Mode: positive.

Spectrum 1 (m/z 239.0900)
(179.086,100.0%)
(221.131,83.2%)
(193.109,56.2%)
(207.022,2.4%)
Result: Tentative composition C12H15O5+. A better scan would help confirm this. Much of the strong signal is not assigned to this ion. Retention 10.6 min.

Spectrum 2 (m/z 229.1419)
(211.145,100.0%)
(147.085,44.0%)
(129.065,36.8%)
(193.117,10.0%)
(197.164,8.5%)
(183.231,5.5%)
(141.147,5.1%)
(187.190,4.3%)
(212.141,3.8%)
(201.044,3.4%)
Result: Tentative composition C12H21O4+. A better scan would help confirm this. Much of the strong signal is not assigned to this ion. Retention 10.6 min.

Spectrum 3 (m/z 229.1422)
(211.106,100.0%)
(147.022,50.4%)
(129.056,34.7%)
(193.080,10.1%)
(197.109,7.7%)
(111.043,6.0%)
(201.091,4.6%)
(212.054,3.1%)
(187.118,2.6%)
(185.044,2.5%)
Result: Tentative composition C12H21O4+. A better scan would help confirm this. Much of the strong signal is not assigned to this ion. Retention 10.5 min.

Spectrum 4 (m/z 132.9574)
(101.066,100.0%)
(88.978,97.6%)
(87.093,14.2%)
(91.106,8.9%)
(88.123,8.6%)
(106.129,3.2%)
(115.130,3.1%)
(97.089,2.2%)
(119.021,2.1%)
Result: Likely inorganic or metal-containing ion. A better scan would help confirm this. Retention 10.6 min.

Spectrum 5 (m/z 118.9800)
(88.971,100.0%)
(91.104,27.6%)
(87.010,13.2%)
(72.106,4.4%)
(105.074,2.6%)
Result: Likely inorganic or metal-containing ion. Retention 10.6 min.

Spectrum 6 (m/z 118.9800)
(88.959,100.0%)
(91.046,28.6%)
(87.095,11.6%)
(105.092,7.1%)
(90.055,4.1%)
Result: Likely inorganic or metal-containing ion. A better scan would help confirm this. Retention 10.6 min.

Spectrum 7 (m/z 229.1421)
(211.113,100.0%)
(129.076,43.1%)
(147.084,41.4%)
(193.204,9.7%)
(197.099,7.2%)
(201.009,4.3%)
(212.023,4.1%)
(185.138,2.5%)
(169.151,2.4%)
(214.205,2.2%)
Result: Ion formula C12H21O4+; adduct and structure open. A better scan would help confirm this. Much of the strong signal is not assigned to this ion. Retention 10.6 min.

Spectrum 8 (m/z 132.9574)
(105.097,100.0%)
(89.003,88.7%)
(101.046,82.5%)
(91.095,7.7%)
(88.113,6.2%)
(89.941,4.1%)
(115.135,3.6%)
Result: Likely inorganic or metal-containing ion. A better scan would help confirm this. Retention 10.6 min.

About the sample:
Species: Homo sapiens
Acquired on: LTQ Orbitrap Velos (Thermo Scientific)
Preparation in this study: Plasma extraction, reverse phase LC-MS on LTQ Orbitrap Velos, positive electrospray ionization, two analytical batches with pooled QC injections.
Sample metadata: material: maternal plasma
Study: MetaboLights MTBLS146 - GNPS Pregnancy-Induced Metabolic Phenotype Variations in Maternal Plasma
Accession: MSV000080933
